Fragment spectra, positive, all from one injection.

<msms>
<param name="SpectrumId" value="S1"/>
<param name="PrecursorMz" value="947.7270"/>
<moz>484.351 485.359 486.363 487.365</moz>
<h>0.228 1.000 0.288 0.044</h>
<label>"C29H49NaO4+•" "" "" ""</label>
</msms>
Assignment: Tentative composition C58H100NaO8+. Another ion of the same compound would help confirm this. tR 631 s.

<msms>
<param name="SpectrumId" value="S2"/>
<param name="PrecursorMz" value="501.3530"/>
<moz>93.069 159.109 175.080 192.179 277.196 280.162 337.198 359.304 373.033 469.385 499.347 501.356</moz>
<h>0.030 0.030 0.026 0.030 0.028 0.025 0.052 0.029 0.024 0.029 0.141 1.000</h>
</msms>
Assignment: Tentative composition C29H50NaO5+. This scan alone may not settle the call. tR 634 s.

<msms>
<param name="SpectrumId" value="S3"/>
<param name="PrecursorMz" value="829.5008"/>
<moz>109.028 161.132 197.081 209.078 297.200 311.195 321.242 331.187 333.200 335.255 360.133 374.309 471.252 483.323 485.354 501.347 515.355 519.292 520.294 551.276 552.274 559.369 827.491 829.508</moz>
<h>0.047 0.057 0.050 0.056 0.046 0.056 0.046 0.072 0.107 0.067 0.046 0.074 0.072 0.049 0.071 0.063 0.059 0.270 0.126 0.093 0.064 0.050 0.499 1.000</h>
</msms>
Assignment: Low-mass fragments fit 161.132 C12H17+, 109.028 C6H5O2+. No formula scored well. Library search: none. tR 636 s.

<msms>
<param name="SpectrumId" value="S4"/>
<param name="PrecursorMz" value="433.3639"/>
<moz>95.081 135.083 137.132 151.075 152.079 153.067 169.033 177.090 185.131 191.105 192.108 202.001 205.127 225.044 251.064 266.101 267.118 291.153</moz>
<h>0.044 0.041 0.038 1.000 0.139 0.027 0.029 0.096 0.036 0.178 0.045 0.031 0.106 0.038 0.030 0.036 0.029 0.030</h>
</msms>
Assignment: Formula candidates: C28H49O3+ 0.19. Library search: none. tR 638 s.

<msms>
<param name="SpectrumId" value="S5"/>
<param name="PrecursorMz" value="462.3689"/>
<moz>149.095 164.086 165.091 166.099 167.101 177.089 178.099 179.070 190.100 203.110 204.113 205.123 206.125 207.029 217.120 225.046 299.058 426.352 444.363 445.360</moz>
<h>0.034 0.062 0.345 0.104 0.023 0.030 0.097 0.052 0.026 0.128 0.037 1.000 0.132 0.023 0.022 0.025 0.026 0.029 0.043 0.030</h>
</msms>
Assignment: Low-mass fragments fit 165.091 C10H13O2+. Formula candidates: C25H53NO4P+ 0.28. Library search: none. tR 640 s.

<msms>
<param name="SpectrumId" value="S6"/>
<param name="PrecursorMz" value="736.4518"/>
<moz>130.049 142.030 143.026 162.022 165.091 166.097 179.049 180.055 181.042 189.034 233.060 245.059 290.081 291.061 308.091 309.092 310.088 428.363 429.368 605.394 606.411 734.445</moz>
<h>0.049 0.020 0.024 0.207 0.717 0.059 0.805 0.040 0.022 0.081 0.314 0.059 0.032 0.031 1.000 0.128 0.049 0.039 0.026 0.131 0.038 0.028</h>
<label>"C5H8NO3+" "" "" "C5H8NO3S+" "C10H13O2+" "" "" "" "" "" "C16H9O2+" "" "" "" "" "" "C18H16NO2S+" "" "" "" "" ""</label>
</msms>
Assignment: Likely formula C39H65N3O8S ([M+H]+, ion C39H66N3O8S+). tR 641 s.

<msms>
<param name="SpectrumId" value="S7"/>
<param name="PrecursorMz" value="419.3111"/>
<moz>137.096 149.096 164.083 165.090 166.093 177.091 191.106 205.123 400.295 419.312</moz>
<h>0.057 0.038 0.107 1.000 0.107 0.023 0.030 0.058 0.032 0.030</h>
<label>"C9H13O+" "" "C10H12O2+•" "C10H13O2+" "" "" "" "" "" "precursor"</label>
</msms>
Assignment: Likely formula C26H42O4 ([M+H]+, ion C26H43O4+). tR 643 s.
Candidates for C26H42O4 [M+H]+, with the chance of each: 11'-Carboxy-alpha-chromanol, Cc1c(C)c2c(c(C)c1O)CCC(C)(CCCC(C)CCCC(C)CCC(=O)O)O2: 0.50 | CCCCCCOCCCCCCC(=O)C1(C)CCc2c(C)c(O)c(C)c(C)c2O1: 0.03 | other: 0.47

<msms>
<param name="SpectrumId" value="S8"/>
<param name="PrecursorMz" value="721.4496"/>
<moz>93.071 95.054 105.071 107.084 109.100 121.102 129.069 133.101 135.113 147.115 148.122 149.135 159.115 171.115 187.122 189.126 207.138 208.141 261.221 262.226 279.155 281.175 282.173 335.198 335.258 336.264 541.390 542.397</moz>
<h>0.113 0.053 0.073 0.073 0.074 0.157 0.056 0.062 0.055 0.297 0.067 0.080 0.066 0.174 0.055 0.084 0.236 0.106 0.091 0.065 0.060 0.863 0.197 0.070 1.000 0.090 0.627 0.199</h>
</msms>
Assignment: Losses from the precursor: C6H12O6 to 541.390. Low-mass fragments fit 135.113 C5H15N2O2+, 133.101 C10H13+. No formula scored well. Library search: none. tR 643 s.

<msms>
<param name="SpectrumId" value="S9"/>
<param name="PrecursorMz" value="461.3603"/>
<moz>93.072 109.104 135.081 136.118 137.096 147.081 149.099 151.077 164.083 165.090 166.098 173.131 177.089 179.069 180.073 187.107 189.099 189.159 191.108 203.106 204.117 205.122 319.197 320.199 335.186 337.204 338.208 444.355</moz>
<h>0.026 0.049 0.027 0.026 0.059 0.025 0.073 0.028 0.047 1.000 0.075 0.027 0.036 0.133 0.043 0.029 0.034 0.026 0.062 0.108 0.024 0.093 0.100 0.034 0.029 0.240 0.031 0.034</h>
<label>"" "" "" "" "C9H13O+" "" "" "" "" "C10H13O2+" "" "" "" "" "" "" "" "" "" "C13H15O2+" "" "C13H17O2+" "" "" "" "" "" ""</label>
</msms>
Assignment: Likely formula C29H48O4 ([M+H]+, ion C29H49O4+). Class: Prenol lipids. tR 654 s.
Candidates for C29H48O4 [M+H]+, with the chance of each: 13'-carboxy-alpha-tocopherol, Cc1c(C)c2c(c(C)c1O)CCC(C)(CCCC(C)CCCC(C)CCCC(C)C(=O)O)O2: 0.21 | Cc1c(O)cc2c(c1C)OC(C)(CCCC(C)C(CCC(C)CCCC(C)C)C(=O)O)CC2: 0.04 | other: 0.75

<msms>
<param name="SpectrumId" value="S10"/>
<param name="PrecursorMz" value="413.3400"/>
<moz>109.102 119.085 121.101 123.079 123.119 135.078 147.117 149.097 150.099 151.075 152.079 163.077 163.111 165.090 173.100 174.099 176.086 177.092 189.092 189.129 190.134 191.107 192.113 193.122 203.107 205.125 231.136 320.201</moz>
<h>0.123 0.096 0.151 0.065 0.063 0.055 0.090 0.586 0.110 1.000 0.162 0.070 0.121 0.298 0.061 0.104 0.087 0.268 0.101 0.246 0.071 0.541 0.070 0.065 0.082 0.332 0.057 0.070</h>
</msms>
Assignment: Low-mass fragments fit 151.075 C9H11O2+, 147.117 C11H15+, 121.101 C9H13+, 119.085 C9H11+. No formula scored well. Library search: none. tR 657 s.

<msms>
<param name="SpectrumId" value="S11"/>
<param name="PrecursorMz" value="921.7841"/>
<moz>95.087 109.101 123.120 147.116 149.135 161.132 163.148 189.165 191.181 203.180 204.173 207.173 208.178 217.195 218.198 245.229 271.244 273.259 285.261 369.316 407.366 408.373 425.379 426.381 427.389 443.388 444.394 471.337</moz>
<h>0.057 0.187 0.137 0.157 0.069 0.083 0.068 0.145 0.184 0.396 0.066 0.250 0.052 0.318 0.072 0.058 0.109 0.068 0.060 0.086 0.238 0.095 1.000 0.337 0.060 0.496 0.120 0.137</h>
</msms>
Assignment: The ion is C60H105O6+. tR 657 s.

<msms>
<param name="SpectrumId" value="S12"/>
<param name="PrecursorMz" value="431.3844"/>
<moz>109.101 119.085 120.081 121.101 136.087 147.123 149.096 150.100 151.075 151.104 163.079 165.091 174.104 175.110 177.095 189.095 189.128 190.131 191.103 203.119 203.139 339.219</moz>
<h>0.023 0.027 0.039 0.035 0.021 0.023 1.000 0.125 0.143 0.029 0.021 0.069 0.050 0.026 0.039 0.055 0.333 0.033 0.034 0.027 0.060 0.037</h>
<label>"" "" "" "" "" "" "C10H13O+" "" "C9H11O2+" "" "" "C10H13O2+" "" "" "" "" "C13H17O+" "" "" "" "" ""</label>
</msms>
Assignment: [M+H]+ of C29H50O2; a weak lead is alpha-Tocopherol, Cc1c(C)c2c(c(C)c1O)CCC(C)(CCCC(C)CCCC(C)CCCC(C)C)O2 or something close to it. Class: Prenol lipids. tR 658 s.
Candidates for C29H50O2 [M+H]+, with the chance of each: alpha-Tocopherol, Cc1c(C)c2c(c(C)c1O)CCC(C)(CCCC(C)CCCC(C)CCCC(C)C)O2: 0.06 | Cc1cc(C)c2c(c1C)OC(C)(CCCC(C)CCCC(C)CCCC(C)C)C(O)C2: 0.06 | Cc1cc(C)c2c(c1C)OC(C)(CCCC(C)CCCC(C)CCCC(C)CO)CC2 (in silico): 0.06 | Cc1c(C)c2c(c(C)c1O)CC(C)(CCCC(C)CCCC(C)CCCC(C)C)OC2: 0.04 | other: 0.78

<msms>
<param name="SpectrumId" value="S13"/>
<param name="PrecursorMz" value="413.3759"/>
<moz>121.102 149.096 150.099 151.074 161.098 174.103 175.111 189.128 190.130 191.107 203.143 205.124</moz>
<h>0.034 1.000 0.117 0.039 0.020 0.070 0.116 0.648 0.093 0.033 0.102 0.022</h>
<label>"" "C10H13O+" "" "" "" "" "C12H15O+" "C13H17O+" "" "" "C14H19O+" ""</label>
</msms>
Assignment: [M+H-H2O]+ of C29H50O2; a weak lead is alpha-Tocopherol, Cc1c(C)c2c(c(C)c1O)CCC(C)(CCCC(C)CCCC(C)CCCC(C)C)O2 or something close to it. Class: Prenol lipids. tR 659 s.
Candidates, with the chance of each: alpha-Tocopherol, Cc1c(C)c2c(c(C)c1O)CCC(C)(CCCC(C)CCCC(C)CCCC(C)C)O2 as [M+H-H2O]+: 0.61 | 2,5,7,8-tetramethyl-2-(4,8,12-trimethyltridecyl)chromene, Cc1cc(C)c2c(c1C)OC(C)(CCCC(C)CCCC(C)CCCC(C)C)C=C2 as [M+H]+ (in silico): 0.04 | 2-hexadecyl-2,5,7,8-tetramethyl-3,4-dihydrochromen-6-ol, CCCCCCCCCCCCCCCCC1(C)CCc2c(C)c(O)c(C)c(C)c2O1 as [M+H-H2O]+: 0.03 | Cc1cc(C)c2c(c1C)OC(C)(CCCC(C)CCCC(C)CCCC(C)C)C(O)C2 as [M+H-H2O]+: 0.03 | Cc1c(C)c2c(c(C)c1O)CC(C)(CCCC(C)CCCC(C)CCCC(C)C)OC2 as [M+H-H2O]+: 0.03 | other: 0.26

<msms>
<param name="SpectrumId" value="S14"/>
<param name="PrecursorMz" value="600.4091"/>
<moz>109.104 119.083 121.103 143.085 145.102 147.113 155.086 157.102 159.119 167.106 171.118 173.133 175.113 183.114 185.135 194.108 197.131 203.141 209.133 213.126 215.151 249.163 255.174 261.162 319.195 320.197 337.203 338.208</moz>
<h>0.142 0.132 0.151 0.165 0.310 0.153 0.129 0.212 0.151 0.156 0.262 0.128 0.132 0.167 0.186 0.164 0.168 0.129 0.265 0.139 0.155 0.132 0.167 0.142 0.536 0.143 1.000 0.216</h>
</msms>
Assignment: Low-mass fragments fit 173.133 C13H17+, 147.113 C6H15N2O2+, 143.085 C11H11+. No formula scored well. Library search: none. tR 659 s.

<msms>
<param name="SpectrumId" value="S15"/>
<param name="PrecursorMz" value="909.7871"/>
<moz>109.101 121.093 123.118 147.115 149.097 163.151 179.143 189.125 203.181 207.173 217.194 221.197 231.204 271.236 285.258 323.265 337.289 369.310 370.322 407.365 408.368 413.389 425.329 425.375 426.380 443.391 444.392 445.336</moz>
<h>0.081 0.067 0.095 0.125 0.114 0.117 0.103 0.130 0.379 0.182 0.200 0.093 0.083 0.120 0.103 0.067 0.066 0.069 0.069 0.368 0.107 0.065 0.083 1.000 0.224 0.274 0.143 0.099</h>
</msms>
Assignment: Tentative composition C59H105O6+. tR 660 s.

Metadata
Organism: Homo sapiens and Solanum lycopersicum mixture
Acquired on: maXis
Material: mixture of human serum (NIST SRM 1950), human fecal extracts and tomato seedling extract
Serum percent: 0
Extract: 70/30 methanol/water, SPE Oasis HLB
Dataset: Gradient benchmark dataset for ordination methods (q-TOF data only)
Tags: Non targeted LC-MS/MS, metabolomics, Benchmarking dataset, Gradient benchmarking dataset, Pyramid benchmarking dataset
